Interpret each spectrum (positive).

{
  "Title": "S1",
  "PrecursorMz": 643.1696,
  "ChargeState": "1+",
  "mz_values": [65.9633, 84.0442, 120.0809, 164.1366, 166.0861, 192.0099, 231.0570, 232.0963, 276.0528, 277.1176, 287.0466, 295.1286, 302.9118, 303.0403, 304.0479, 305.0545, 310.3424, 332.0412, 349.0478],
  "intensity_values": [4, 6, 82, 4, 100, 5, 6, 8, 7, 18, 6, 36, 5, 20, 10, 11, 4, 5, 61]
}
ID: By mass alone: 120.0809 C8H10N+, 84.0442 C4H6NO+. No formula scored well. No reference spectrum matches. Retention time: 1.4 min.

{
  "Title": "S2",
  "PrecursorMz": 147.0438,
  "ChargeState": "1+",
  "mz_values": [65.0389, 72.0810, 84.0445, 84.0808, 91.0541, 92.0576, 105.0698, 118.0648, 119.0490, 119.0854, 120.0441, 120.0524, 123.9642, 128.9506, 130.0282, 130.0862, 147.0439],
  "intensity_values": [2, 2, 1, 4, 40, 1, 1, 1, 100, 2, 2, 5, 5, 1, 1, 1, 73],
  "assignment": ["", "", "", "", "C7H7+ (loss of C2O2)", "", "", "", "C8H7O+ (loss of CO)", "", "", "", "", "", "", "", "C9H7O2+ (precursor)"]
}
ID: The ion is C9H7O2+. This scan alone may not settle the call. Retention time: 1.6 min.

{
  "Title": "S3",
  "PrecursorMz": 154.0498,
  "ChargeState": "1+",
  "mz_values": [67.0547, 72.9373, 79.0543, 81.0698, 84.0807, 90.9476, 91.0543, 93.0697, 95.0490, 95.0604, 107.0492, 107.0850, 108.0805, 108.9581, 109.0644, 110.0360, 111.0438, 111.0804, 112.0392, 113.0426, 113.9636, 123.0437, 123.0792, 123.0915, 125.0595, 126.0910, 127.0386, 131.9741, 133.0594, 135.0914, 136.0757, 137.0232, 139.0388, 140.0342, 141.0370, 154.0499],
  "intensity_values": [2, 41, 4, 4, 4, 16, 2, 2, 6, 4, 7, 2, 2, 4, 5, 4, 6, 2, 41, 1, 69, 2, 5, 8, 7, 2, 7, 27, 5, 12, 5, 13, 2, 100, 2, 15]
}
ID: Likely formula C7H7NO3 ([M+H]+, ion C7H8NO3+). Retention time: 1.6 min.

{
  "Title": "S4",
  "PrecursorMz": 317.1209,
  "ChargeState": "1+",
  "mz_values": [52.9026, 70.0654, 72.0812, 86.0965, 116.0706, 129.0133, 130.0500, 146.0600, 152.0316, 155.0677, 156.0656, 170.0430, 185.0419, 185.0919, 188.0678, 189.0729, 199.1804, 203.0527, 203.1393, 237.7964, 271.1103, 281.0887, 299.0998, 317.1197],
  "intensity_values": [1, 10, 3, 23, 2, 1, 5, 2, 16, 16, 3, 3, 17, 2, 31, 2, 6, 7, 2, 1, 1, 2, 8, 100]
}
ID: Neutral losses: C6H10O5 to 155.0677. By mass alone: 156.0656 C7H10NO3+, 130.0500 C5H8NO3+, 116.0706 C5H10NO2+, 86.0965 C5H12N+, 72.0812 C4H10N+, 70.0654 C4H8N+. No formula scored well. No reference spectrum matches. Retention time: 1.6 min.

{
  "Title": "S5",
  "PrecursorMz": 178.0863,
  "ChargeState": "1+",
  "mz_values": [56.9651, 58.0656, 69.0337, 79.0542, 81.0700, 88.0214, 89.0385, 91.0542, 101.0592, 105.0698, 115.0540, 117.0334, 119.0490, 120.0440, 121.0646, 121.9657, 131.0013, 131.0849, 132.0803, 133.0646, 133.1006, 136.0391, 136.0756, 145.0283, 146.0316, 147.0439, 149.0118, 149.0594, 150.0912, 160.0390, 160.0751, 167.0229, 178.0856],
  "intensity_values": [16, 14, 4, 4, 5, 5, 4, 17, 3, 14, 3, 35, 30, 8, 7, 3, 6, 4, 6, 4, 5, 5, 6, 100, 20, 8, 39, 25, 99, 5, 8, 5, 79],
  "assignment": ["", "C3H8N+ (loss of C7H4O2)", "C4H5O+ (loss of C6H7NO)", "", "C6H9+ (loss of C4H3NO2)", "", "", "C7H7+ (loss of C3H5NO2)", "", "C8H9+ (loss of C2H3NO2)", "", "C8H5O+ (loss of C2H7NO)", "C8H7O+ (loss of C2H5NO)", "C7H6NO+ (loss of C3H6O)", "C8H9O+ (loss of C2H3NO)", "", "", "", "C9H10N+ (loss of CH2O2)", "C9H9O+ (loss of CH3NO)", "", "C7H6NO2+ (loss of C3H6)", "C8H10NO+ (loss of C2H2O)", "", "", "C9H7O2+ (loss of CH5N)", "", "C9H9O2+ (loss of CH3N)", "C9H12NO+ (loss of CO)", "", "C10H10NO+ (loss of H2O)", "", "C10H12NO2+ (precursor)"]
}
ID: The ion is C10H12NO2+. Retention time: 1.6 min.

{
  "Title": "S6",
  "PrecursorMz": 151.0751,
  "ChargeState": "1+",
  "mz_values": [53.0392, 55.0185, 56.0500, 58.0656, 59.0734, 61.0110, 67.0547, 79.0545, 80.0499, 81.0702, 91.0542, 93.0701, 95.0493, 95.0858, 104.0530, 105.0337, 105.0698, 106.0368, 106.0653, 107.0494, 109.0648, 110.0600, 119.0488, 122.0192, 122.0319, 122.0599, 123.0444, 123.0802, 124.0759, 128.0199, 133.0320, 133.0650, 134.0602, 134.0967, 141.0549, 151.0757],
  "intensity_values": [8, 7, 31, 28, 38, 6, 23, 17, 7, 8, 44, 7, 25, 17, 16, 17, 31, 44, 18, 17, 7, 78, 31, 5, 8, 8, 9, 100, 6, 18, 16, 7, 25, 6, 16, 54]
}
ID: The ion is C9H11O2+. Retention time: 1.6 min.

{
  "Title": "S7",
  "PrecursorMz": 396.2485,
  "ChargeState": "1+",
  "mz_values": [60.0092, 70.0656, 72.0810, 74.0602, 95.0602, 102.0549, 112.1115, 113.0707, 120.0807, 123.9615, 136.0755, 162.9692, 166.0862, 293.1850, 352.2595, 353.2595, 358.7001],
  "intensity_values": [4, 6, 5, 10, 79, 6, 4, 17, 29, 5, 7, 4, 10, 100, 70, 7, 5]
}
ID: Neutral losses: CO2 to 352.2595. Candidate ion formulas, none certain: C20H34N3O5+ (score 0.78, explains 83%). The first would be C20H33N3O5 as [M+H]+. If C20H34N3O5+: fragment formulas: 352.2595 C19H34N3O3+, 293.1850 C16H25N2O3+, 166.0862 C9H12NO2+, 136.0755 C8H10NO+, 120.0807 C8H10N+, 113.0707 C5H9N2O+, 112.1115 C7H14N+, 102.0549 C4H8NO2+, 95.0602 C5H7N2+, 74.0602 C3H8NO+, 72.0810 C4H10N+, 70.0656 C4H8N+. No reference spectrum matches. Retention time: 1.5 min.

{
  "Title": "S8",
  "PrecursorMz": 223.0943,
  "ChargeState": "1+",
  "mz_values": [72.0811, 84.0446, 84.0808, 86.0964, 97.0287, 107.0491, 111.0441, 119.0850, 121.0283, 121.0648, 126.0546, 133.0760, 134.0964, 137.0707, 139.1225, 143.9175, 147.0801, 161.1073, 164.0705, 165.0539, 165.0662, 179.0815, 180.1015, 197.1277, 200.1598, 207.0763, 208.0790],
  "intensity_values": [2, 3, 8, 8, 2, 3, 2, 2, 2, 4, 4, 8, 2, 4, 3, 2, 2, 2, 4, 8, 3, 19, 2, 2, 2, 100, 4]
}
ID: By mass alone: 133.0760 C8H9N2+, 86.0964 C5H12N+, 84.0808 C5H10N+. No formula scored well. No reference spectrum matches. Retention time: 1.6 min.

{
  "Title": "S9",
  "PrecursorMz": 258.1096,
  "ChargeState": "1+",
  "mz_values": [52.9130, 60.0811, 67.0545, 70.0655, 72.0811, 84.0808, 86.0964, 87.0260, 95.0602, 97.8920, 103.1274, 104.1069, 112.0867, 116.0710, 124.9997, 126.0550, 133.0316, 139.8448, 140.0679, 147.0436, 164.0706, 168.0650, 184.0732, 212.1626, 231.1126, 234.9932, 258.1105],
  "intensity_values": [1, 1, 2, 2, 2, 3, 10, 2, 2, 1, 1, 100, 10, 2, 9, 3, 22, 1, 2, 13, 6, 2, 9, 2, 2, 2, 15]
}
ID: By mass alone: 112.0867 C5H10N3+, 104.1069 C5H14NO+, 86.0964 C5H12N+. Candidate ion formulas, none certain: C8H21NO6P+ (score 0.17, explains 56%). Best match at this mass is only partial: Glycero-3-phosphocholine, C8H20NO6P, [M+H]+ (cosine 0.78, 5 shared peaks). Retention time: 1.5 min.

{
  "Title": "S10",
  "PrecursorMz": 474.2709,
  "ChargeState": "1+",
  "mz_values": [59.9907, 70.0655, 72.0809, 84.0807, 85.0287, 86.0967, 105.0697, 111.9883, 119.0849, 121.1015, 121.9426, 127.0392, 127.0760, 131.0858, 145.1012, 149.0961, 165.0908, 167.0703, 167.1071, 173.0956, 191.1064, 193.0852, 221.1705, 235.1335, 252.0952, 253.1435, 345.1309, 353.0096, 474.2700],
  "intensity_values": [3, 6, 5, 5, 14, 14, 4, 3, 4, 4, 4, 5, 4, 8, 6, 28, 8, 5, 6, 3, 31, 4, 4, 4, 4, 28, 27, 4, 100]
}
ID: By mass alone: 167.1071 C10H15O2+, 149.0961 C10H13O+, 145.1012 C11H13+, 131.0858 C10H11+, 127.0392 C6H7O3+, 121.1015 C9H13+, 119.0849 C9H11+, 105.0697 C8H9+, 86.0967 C5H12N+, 85.0287 C4H5O2+, 84.0807 C5H10N+, 72.0809 C4H10N+, 70.0655 C4H8N+. No formula scored well. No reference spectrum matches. Retention time: 1.5 min.

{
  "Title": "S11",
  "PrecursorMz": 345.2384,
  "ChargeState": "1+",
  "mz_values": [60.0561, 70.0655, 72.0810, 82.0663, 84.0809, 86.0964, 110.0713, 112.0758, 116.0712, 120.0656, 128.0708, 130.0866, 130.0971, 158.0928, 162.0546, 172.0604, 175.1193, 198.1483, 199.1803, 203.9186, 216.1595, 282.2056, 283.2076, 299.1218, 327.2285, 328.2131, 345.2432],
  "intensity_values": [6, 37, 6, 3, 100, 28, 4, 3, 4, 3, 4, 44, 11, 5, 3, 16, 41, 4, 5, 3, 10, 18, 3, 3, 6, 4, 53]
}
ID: By mass alone: 172.0604 C7H10NO4+, 130.0971 C5H12N3O+, 130.0866 C6H12NO2+, 86.0964 C5H12N+, 84.0809 C5H10N+, 72.0810 C4H10N+, 70.0655 C4H8N+. No formula scored well. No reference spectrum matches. Retention time: 1.6 min.

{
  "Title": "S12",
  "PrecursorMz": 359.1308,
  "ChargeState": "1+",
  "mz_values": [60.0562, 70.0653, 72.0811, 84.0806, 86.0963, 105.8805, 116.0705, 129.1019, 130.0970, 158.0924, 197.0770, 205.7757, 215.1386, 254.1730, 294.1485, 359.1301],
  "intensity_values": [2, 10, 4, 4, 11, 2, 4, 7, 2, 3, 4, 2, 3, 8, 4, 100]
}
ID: By mass alone: 158.0924 C6H12N3O2+, 130.0970 C5H12N3O+, 116.0705 C5H10NO2+, 86.0963 C5H12N+, 84.0806 C5H10N+, 72.0811 C4H10N+, 70.0653 C4H8N+. No formula scored well. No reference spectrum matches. Retention time: 1.6 min.

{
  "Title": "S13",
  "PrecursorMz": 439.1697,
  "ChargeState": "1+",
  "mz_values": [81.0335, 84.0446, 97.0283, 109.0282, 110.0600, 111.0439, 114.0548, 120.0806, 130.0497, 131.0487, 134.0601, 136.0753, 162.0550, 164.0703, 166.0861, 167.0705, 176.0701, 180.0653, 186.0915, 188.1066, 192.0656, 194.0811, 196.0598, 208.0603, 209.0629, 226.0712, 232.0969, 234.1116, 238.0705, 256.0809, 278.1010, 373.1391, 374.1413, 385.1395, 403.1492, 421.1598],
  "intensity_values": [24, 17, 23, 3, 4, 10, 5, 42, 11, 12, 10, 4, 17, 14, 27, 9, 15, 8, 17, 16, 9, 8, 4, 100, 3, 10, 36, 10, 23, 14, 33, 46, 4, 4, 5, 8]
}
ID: Candidate ion formulas, none certain: C20H27N2O9+ (score 0.52, explains 100%). The first would be C20H26N2O9 as [M+H]+. If C20H27N2O9+: fragments: 421.1598 C20H25N2O8+, 403.1492 C20H23N2O7+, 385.1395 C20H21N2O6+, 373.1391 C19H21N2O6+, 278.1010 C14H16NO5+, 256.0809 C11H14NO6+, 238.0705 C11H12NO5+, 234.1116 C13H16NO3+, 232.0969 C13H14NO3+, 226.0712 C10H12NO5+, 208.0603 C10H10NO4+, 194.0811 C10H12NO3+, 192.0656 C10H10NO3+, 188.1066 C12H14NO+, 186.0915 C12H12NO+, 180.0653 C9H10NO3+, 176.0701 C10H10NO2+, 167.0705 C9H11O3+, 166.0861 C9H12NO2+, 164.0703 C9H10NO2+, 162.0550 C9H8NO2+, 134.0601 C8H8NO+, 131.0487 C9H7O+, 130.0497 C5H8NO3+, 120.0806 C8H10N+, 114.0548 C5H8NO2+, 111.0439 C6H7O2+, 110.0600 C6H8NO+, 97.0283 C5H5O2+, 84.0446 C4H6NO+, 81.0335 C5H5O+. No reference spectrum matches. Retention time: 1.5 min.

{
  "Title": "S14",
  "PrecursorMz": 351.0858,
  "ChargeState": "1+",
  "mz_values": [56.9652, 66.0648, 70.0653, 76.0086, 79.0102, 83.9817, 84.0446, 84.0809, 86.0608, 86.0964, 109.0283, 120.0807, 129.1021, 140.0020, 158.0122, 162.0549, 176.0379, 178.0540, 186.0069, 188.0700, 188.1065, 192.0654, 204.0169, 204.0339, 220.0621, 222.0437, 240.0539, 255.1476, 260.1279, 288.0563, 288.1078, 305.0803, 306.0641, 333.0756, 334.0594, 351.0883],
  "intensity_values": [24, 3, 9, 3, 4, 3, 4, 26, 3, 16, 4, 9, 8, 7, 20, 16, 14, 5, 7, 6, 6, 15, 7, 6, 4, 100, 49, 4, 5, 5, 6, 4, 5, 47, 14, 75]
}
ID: Neutral losses: NH3 to 334.0594, H2O to 333.0756, C5H7NO3 to 222.0437. By mass alone: 129.1021 C6H13N2O+, 120.0807 C8H10N+, 86.0964 C5H12N+, 84.0809 C5H10N+, 70.0653 C4H8N+. Candidate ion formulas, none certain: C12H19N2O8S+ (score 0.30, explains 88%). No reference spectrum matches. Retention time: 1.4 min.

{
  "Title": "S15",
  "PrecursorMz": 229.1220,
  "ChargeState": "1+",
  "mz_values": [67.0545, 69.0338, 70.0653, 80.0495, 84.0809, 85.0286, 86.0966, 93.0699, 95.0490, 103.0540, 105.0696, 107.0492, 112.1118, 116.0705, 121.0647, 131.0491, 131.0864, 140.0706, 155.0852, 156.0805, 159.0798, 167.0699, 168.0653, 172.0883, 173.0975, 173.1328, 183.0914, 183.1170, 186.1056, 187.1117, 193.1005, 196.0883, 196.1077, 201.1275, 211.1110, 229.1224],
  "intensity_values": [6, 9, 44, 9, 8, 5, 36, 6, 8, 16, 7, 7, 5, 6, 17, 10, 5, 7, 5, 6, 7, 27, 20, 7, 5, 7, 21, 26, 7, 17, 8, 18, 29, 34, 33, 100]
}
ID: Neutral losses: H2O to 211.1110, CO to 201.1275, C2H2O to 187.1117, CH2O2 to 183.1170. By mass alone: 173.1328 C13H17+, 156.0805 C11H10N+, 155.0852 C12H11+, 121.0647 C8H9O+, 112.1118 C7H14N+, 107.0492 C7H7O+, 105.0696 C8H9+, 103.0540 C8H7+, 95.0490 C6H7O+, 93.0699 C7H9+, 86.0966 C5H12N+, 85.0286 C4H5O2+, 84.0809 C5H10N+, 80.0495 C5H6N+, 70.0653 C4H8N+, 69.0338 C4H5O+, 67.0545 C5H7+. No formula scored well. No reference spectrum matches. Retention time: 1.6 min.

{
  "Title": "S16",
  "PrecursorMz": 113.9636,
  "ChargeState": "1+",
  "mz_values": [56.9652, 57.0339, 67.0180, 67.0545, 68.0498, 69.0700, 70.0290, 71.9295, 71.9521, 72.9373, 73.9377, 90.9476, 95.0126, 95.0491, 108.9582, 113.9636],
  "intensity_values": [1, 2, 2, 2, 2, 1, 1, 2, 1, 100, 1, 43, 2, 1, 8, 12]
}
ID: Likely iron adduct ion: FeC2H4NO+. Retention time: 1.4 min.

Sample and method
Source given for the study: C57BL/6N
Mass spectrometer: Q Exactive
Study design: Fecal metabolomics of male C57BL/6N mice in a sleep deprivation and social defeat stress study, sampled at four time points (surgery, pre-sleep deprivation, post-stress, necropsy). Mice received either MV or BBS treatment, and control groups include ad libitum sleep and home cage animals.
Material: control food
Extract: methanol-water (1:1)
Method: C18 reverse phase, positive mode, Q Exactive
Latitude and longitude as deposited: 42.06 N, 87.67 W
Time: surgery
Title: ONR Primary - Stool
Accession: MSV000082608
